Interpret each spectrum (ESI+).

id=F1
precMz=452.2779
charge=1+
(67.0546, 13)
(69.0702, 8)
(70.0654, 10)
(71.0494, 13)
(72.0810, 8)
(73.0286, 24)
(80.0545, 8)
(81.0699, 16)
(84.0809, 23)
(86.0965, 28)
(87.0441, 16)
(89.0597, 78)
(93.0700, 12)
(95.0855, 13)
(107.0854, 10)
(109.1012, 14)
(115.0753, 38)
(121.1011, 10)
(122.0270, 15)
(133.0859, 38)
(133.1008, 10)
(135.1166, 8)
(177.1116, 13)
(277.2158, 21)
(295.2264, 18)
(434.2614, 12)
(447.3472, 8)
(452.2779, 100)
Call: Fragments with one fitting formula: 89.0597 C4H9O2+, 87.0441 C4H7O2+, 86.0965 C5H12N+, 84.0809 C5H10N+, 73.0286 C3H5O2+. Tentative formulas, best first: C21H43NO7P+ (score 0.17, explains 92%). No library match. Eluted at 3.8 min.

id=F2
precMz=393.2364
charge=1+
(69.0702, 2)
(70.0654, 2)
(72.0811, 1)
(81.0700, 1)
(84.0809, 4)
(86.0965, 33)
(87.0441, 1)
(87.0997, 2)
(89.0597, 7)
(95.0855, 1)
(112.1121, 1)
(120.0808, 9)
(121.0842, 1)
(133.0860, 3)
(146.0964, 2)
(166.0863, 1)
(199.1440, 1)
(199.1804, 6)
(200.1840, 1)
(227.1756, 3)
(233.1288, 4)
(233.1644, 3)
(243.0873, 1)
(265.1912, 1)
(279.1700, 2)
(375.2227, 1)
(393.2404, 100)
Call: Tentative formulas, best first: C21H33N2O5+ (score 0.53, explains 93%). Top candidate: [M+H]+ of C21H32N2O5. Under C21H33N2O5+: peaks explained: 120.0808 C8H10N+, 86.0965 C5H12N+. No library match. Eluted at 3.5 min.

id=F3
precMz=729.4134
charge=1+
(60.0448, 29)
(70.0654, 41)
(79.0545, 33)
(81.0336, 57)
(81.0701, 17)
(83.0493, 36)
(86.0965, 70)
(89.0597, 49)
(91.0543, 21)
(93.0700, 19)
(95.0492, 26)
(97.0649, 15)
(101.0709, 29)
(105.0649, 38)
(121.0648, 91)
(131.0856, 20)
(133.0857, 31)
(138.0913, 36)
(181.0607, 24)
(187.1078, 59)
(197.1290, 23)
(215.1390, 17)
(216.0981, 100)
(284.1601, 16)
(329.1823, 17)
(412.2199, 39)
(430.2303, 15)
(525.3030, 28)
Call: Fragments with one fitting formula: 121.0648 C8H9O+, 89.0597 C4H9O2+, 86.0965 C5H12N+, 81.0336 C5H5O+, 70.0654 C4H8N+. Formula: undetermined. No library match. Eluted at 3.1 min.

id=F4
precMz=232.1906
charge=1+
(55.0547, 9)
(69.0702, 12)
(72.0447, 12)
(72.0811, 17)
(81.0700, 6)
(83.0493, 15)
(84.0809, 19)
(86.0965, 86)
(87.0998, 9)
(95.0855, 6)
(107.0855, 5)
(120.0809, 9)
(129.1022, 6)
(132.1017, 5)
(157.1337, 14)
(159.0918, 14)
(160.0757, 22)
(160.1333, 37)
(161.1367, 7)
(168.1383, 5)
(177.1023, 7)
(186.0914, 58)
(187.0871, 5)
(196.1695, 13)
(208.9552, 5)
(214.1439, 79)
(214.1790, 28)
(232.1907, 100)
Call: Losses from the precursor: 2 H2O to 196.1695. Peaks explained: 214.1790 C12H24NO2+, 160.1333 C8H18NO2+, 86.0965 C5H12N+, 84.0809 C5H10N+, 83.0493 C5H7O+, 72.0811 C4H10N+. Best ion formula, uncertain: C12H26NO3+. (p = 0.84). Eluted at 2.8 min.

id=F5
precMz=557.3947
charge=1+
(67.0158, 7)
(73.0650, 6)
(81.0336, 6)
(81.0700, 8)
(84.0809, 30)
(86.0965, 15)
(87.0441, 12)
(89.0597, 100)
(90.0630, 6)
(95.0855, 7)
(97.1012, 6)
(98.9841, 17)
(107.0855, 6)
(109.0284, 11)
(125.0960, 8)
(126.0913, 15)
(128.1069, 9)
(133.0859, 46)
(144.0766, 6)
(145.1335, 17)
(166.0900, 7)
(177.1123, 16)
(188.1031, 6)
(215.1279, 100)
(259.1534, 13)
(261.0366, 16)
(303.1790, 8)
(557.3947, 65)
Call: Fragments with one fitting formula: 89.0597 C4H9O2+, 87.0441 C4H7O2+, 86.0965 C5H12N+, 84.0809 C5H10N+, 81.0700 C6H9+. Formula: undetermined. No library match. Eluted at 4.0 min.

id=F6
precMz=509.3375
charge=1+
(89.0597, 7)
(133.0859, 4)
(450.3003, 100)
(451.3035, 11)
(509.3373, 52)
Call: Fragments with one fitting formula: 89.0597 C4H9O2+. Tentative formulas, best first: C31H45N2O4+ (score 0.42, explains 84%). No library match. Eluted at 4.2 min.

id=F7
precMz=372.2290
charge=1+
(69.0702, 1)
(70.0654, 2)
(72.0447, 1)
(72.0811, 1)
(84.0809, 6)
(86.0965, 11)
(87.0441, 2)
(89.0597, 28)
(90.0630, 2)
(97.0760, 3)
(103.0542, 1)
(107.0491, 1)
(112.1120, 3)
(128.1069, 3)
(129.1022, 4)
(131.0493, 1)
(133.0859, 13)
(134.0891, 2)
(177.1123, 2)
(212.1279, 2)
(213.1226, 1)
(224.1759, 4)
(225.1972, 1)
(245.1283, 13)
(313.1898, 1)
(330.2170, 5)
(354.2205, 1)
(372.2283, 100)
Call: Fragments with one fitting formula: 112.1120 C7H14N+, 97.0760 C5H9N2+, 89.0597 C4H9O2+, 86.0965 C5H12N+, 84.0809 C5H10N+. Formula: undetermined. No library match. Eluted at 3.1 min.

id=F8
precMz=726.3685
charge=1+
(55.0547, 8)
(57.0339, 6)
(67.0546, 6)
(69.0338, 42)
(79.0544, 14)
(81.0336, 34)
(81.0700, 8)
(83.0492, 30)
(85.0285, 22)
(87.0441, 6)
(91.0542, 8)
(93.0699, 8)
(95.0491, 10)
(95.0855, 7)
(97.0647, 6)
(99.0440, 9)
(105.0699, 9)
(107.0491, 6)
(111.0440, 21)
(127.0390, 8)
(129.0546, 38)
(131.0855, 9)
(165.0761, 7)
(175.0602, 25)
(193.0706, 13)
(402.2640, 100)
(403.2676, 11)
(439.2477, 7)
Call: Losses from the precursor: C12H20O10 to 402.2640. Peaks explained: 402.2640 C24H36NO4+, 175.0602 C7H11O5+, 129.0546 C6H9O3+, 83.0492 C5H7O+, 81.0336 C5H5O+, 69.0338 C4H5O+. Best ion formula, uncertain: C36H56NO14+. (p = 0.86). Eluted at 3.6 min.

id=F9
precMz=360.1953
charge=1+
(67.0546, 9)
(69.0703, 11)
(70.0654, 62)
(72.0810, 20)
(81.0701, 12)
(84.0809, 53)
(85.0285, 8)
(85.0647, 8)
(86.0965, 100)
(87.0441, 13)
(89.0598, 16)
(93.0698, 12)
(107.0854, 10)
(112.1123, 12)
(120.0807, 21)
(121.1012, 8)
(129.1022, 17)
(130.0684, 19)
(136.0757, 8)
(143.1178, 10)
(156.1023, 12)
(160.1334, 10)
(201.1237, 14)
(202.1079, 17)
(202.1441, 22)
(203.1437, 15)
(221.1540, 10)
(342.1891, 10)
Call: Fragments with one fitting formula: 120.0807 C8H10N+, 86.0965 C5H12N+, 84.0809 C5H10N+, 72.0810 C4H10N+, 70.0654 C4H8N+. Tentative formulas, best first: C24H26NO2+ (score 0.47, explains 69%); C16H30N3O4S+ (score 0.13, explains 96%). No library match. Eluted at 3.1 min.

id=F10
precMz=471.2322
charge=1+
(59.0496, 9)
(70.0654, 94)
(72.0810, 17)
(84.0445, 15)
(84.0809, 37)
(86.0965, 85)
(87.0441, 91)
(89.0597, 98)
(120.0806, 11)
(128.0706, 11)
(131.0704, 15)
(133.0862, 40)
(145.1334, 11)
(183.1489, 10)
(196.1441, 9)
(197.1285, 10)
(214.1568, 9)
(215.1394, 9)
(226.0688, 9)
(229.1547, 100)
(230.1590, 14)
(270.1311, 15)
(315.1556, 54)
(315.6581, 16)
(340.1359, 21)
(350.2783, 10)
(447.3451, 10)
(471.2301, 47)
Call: Fragments with one fitting formula: 89.0597 C4H9O2+, 87.0441 C4H7O2+, 86.0965 C5H12N+, 84.0809 C5H10N+, 70.0654 C4H8N+. Tentative formulas, best first: C22H35N2O9+ (score 0.17, explains 89%). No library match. Eluted at 3.1 min.

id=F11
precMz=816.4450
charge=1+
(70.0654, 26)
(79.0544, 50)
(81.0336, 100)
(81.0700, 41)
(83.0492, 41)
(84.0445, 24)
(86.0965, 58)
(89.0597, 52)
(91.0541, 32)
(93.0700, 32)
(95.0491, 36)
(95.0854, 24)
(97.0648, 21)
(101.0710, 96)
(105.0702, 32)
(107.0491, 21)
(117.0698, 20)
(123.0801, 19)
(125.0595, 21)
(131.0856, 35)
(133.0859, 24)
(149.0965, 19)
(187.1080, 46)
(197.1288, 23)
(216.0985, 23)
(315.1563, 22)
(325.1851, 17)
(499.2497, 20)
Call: Fragments with one fitting formula: 101.0710 C4H9N2O+, 89.0597 C4H9O2+, 86.0965 C5H12N+, 81.0336 C5H5O+, 79.0544 C6H7+. Formula: undetermined. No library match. Eluted at 3.0 min.

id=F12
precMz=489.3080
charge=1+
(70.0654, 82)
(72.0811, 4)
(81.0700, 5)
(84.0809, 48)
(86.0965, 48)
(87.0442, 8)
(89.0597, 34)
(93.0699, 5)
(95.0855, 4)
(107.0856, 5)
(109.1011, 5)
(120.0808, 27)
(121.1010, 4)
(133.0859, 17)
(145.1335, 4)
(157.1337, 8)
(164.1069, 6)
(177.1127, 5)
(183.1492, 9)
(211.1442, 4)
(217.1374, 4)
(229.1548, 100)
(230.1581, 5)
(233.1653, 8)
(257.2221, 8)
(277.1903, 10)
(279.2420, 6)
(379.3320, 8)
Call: Peaks explained: 229.1548 C11H21N2O3+, 86.0965 C5H12N+, 84.0809 C5H10N+, 70.0654 C4H8N+. Ion C26H41N4O5+, likely [M+H]+ of C26H40N4O5; structure open. (p = 0.80). Eluted at 3.8 min.

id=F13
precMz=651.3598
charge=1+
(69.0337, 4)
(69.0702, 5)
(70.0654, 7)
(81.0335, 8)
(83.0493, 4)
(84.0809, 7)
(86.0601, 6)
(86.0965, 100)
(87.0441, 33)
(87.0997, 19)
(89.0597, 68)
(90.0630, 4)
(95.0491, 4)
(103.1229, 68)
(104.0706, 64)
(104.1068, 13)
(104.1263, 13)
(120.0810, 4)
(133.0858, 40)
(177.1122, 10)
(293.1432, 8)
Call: Fragments with one fitting formula: 104.0706 C4H10NO2+, 103.1229 C5H15N2+, 89.0597 C4H9O2+, 87.0441 C4H7O2+, 86.0965 C5H12N+. Formula: undetermined. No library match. Eluted at 3.0 min.

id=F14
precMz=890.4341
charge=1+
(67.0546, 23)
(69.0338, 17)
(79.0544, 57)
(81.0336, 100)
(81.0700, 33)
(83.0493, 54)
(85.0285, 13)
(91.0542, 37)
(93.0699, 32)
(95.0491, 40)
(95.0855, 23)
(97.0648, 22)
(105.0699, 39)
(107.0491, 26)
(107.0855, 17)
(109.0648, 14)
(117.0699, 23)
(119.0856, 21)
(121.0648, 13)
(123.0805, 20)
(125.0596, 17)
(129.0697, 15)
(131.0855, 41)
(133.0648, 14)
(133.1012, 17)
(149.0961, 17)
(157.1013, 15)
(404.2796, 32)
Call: Fragments with one fitting formula: 131.0855 C10H11+, 105.0699 C8H9+, 83.0493 C5H7O+, 81.0336 C5H5O+, 79.0544 C6H7+. Formula: undetermined. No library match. Eluted at 4.1 min.

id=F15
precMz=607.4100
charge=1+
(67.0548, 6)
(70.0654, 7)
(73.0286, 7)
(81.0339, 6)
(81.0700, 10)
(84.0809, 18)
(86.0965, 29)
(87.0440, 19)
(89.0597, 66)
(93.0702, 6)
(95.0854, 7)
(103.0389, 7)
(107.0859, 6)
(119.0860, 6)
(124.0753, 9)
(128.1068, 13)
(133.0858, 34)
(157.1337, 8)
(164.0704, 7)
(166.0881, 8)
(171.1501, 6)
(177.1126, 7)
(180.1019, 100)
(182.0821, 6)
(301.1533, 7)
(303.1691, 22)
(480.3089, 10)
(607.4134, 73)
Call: Fragments with one fitting formula: 89.0597 C4H9O2+, 87.0440 C4H7O2+, 86.0965 C5H12N+, 84.0809 C5H10N+, 81.0700 C6H9+. Formula: undetermined. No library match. Eluted at 4.2 min.

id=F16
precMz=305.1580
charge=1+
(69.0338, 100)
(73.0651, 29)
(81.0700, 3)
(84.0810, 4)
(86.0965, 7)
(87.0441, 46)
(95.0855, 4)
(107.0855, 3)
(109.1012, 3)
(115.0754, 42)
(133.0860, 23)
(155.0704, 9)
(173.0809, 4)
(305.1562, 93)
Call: Fragments with one fitting formula: 155.0704 C8H11O3+, 115.0754 C6H11O2+, 87.0441 C4H7O2+, 73.0651 C4H9O+, 69.0338 C4H5O+. Tentative formulas, best first: C14H25O7+ (score 0.33, explains 88%). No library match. Eluted at 4.1 min.

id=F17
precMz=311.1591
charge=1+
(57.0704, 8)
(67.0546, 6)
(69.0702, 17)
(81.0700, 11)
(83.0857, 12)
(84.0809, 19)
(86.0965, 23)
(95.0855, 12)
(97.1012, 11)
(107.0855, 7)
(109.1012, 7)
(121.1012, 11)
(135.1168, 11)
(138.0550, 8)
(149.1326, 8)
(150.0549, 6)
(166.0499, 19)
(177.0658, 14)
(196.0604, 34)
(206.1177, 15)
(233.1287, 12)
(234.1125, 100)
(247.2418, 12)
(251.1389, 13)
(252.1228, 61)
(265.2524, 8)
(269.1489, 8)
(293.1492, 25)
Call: Losses from the precursor: H2O to 293.1492, C2H4O2 to 251.1389. Best ion formula, uncertain: C15H23N2O5+. This spectrum alone may not be enough to confirm it. (p = 0.57). Eluted at 3.2 min.

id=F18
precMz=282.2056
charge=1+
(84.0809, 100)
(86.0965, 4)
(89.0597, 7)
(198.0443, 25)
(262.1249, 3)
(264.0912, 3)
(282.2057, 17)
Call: Ion C16H28NO3+, likely [M+H]+ of C16H27NO3; structure open. (p = 0.84). Eluted at 3.3 min.

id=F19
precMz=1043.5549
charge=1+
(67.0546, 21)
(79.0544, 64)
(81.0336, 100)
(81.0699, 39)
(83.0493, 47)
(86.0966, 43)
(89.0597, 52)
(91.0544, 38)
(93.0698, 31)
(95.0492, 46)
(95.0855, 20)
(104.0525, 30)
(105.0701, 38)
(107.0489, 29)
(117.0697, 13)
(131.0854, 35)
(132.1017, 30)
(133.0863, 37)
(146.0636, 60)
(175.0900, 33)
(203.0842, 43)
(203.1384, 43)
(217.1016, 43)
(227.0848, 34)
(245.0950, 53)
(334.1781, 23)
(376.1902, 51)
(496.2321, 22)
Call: Fragments with one fitting formula: 95.0492 C6H7O+, 89.0597 C4H9O2+, 83.0493 C5H7O+, 81.0336 C5H5O+, 79.0544 C6H7+. Formula: undetermined. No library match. Eluted at 3.0 min.

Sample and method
Source: Homo sapiens
Mass spectrometer: Q Exactive
Study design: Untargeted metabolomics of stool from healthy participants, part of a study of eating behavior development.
Method: C18 RP-UHPLC, Q Exactive, positive mode
Material: stool
Extract: ethanol-water (9:1)
Clinical group: healthy
Dataset: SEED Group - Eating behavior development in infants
Keywords: Metabolomics
MassIVE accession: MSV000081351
